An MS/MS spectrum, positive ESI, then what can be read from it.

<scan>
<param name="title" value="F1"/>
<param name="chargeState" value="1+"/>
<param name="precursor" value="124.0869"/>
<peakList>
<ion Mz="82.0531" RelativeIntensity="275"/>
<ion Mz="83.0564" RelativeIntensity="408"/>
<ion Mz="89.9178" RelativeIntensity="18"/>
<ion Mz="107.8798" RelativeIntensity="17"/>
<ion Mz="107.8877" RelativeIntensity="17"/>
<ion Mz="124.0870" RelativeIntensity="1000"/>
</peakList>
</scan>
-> Ion C6H10N3+, likely [M+H]+ of C6H9N3; structure open. Retention 0.0 min.

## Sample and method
Organism: Streptomyces albus
Acquired on: Q Exactive
Preparation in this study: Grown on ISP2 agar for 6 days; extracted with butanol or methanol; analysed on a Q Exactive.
Strain: ATCC 21838
Time: 6 days
Medium: ISP2 agar
Title: Streptomyces albus ATCC 21838
Accession: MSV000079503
